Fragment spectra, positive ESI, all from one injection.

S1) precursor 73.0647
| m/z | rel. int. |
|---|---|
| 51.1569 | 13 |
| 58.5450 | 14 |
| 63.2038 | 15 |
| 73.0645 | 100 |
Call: The ion is C4H9O+. This scan alone may not settle the call. Eluted at 614 s.

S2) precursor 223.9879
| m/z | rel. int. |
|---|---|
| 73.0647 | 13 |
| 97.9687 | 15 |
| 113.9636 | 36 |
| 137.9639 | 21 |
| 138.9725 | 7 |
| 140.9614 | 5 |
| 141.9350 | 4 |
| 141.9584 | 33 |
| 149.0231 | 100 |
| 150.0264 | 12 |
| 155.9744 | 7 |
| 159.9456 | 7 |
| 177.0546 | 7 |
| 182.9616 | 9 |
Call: Likely inorganic or metal-containing ion. Confidence 0.80. Eluted at 615 s.

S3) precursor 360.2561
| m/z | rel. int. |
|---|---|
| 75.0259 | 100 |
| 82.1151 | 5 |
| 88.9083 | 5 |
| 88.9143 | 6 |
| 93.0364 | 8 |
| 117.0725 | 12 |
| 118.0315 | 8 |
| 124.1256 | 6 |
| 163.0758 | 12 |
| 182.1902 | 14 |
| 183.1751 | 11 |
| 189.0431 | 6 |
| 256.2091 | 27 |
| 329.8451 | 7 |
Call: Best ion formula, uncertain: C19H38NO3S+. This ion alone may not settle the call. Confidence 0.52. Eluted at 615 s.
Peak formulas, by exact mass: m/z 75.0259 C3H7S+; m/z 93.0364 C3H9OS+; m/z 117.0725 C6H13S+; m/z 118.0315 C4H8NOS+; m/z 163.0758 C10H11O2+; m/z 182.1902 C12H24N+; m/z 256.2091 C15H30NS+

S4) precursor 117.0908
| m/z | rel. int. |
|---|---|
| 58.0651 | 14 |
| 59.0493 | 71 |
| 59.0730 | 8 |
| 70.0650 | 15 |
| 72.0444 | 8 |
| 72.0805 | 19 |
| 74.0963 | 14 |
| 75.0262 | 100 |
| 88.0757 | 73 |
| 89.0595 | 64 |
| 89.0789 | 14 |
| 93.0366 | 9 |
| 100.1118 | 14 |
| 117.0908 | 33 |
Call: The ion at 59.0493 would be the monomer if this is a proton-bound dimer. Precursor loses C2H4 to 89.0595. Fragments with one fitting formula: 89.0595 C4H9O2+, 88.0757 C4H10NO+, 72.0805 C4H10N+, 72.0444 C3H6NO+, 70.0650 C4H8N+, 59.0493 C3H7O+, 58.0651 C3H8N+. No confident formula. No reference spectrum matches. Eluted at 618 s.

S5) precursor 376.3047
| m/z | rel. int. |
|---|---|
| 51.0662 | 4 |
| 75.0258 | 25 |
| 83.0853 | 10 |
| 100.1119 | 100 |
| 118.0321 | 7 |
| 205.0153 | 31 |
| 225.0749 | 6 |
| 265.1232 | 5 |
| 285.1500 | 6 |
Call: Best ion formula, uncertain: C20H42NO5+. This scan alone may not settle the call. Confidence 0.56. Eluted at 618 s.
Peak formulas, by exact mass: m/z 83.0853 C6H11+

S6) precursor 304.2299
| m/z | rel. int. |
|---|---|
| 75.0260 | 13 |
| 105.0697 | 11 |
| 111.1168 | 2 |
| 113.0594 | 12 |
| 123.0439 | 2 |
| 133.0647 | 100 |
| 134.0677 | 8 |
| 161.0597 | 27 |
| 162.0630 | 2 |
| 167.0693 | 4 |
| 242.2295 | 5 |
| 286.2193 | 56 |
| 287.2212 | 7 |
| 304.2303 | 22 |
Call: Precursor loses H2O to 286.2193. Ranked ion formulas (unconfirmed): C16H34NO2S+ (score 0.44, explains 66%). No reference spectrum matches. Eluted at 618 s.

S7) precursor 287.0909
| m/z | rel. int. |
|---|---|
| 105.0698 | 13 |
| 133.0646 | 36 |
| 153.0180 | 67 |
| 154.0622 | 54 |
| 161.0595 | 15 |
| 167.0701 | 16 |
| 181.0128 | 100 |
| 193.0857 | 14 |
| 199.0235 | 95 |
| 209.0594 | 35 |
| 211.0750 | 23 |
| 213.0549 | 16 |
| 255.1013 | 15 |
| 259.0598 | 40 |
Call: C16H15O5+; most likely C16H14O5 as [M+H]+. No structure assigned. Confidence 0.84. Eluted at 619 s.
Peak formulas, by exact mass: m/z 105.0698 C8H9+; m/z 133.0646 C9H9O+; m/z 153.0180 C7H5O4+; m/z 154.0622 C8H10O3+•; m/z 161.0595 C10H9O2+; m/z 167.0701 C9H11O3+; m/z 181.0128 C8H5O5+; m/z 209.0594 C14H9O2+ loss of C2H6O3; m/z 211.0750 C14H11O2+ loss of C2H4O3; m/z 213.0549 C13H9O3+ loss of C3H6O2; m/z 259.0598 C14H11O5+ loss of C2H4

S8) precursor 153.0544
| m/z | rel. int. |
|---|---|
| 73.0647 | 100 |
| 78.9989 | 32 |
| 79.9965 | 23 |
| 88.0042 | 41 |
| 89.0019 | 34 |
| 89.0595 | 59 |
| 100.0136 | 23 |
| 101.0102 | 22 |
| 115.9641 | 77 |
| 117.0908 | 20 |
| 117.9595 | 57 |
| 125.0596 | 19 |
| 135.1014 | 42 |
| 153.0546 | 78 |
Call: Best ion formula, uncertain: C8H9O3+. Some main peaks are unassigned, so the spectrum may be mixed. Eluted at 620 s.

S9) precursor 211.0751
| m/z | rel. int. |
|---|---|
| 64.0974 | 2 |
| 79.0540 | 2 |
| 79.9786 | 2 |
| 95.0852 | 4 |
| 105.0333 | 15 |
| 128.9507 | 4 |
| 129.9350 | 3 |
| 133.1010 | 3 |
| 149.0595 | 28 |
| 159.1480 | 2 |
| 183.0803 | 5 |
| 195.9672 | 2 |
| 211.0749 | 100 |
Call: The ion is C14H11O2+. Eluted at 620 s.

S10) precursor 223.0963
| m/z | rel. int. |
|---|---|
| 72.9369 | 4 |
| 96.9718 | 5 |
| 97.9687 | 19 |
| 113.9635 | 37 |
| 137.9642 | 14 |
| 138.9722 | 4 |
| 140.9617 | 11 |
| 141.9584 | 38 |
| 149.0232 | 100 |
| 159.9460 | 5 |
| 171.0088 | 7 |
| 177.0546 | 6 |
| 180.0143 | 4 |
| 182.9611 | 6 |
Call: Tentatively Diethyl phthalate, CCOC(=O)c1ccccc1C(=O)OCC (C12H14O4, [M+H]+). Some main peaks are unassigned, so the spectrum may be mixed. Eluted at 621 s.

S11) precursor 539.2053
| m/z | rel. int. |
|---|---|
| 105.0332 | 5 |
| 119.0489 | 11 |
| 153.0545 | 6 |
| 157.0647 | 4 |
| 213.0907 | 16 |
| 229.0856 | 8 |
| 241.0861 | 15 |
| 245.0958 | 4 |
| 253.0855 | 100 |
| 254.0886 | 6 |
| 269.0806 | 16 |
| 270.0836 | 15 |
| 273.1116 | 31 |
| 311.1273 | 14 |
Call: C33H31O7+; most likely C33H30O7 as [M+H]+. No structure assigned. Confidence 0.83. Eluted at 622 s.
Peak formulas, by exact mass: m/z 105.0332 C7H5O+; m/z 119.0489 C8H7O+; m/z 153.0545 C8H9O3+; m/z 157.0647 C11H9O+; m/z 213.0907 C14H13O2+; m/z 229.0856 C14H13O3+; m/z 241.0861 C15H13O3+; m/z 245.0958 C18H13O+; m/z 253.0855 C16H13O3+; m/z 269.0806 C16H13O4+; m/z 273.1116 C16H17O4+; m/z 311.1273 C19H19O4+

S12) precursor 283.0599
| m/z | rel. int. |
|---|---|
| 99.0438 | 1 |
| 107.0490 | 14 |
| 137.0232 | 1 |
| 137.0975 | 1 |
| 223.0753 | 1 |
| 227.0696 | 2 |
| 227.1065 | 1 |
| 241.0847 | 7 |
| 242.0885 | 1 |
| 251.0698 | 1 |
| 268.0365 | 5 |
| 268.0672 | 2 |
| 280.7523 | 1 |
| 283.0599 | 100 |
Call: Best ion formula, uncertain: C16H11O5+. Eluted at 622 s.

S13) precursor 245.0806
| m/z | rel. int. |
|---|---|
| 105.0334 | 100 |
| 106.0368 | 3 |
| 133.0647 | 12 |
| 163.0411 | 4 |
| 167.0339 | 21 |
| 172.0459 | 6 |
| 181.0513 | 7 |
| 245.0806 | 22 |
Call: Best ion formula, uncertain: C14H13O4+. Possibly formed in the source. Confidence 0.72. Eluted at 622 s.
Peak formulas, by exact mass: m/z 105.0334 C7H5O+; m/z 133.0647 C9H9O+; m/z 167.0339 C8H7O4+ loss of C6H6; m/z 245.0806 C14H13O4+ (precursor)

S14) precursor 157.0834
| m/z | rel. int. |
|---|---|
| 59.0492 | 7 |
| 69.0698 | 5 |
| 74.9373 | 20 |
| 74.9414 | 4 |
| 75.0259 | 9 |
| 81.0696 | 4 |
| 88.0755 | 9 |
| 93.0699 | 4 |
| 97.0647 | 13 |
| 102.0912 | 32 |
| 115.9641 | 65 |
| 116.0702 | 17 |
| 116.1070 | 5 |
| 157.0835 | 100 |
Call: Best ion formula, uncertain: C6H14NaO3+. This scan alone may not settle the call. Some main peaks are unassigned, so the spectrum may be mixed. Eluted at 623 s.

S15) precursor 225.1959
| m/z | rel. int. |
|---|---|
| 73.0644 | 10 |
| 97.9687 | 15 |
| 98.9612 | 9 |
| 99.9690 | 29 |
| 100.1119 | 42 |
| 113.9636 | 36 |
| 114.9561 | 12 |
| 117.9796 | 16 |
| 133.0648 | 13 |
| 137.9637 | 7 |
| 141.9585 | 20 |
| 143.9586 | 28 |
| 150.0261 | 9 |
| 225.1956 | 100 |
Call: Tentatively Dicyclohexylurea, O=C(NC1CCCCC1)NC1CCCCC1 (C13H24N2O, [M+H]+). Some main peaks are unassigned, so the spectrum may be mixed. Eluted at 623 s.

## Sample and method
The study covers: Aspergillaceae sp., Meruliaceae sp.
Mass spectrometer: Q Exactive Plus
Method: reverse phase LC-MS/MS, Q Exactive Plus
Material: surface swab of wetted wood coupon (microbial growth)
Extract: ethanol swab extract
Title: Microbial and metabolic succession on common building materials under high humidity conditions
Tags: metabolomics, built environment, wood
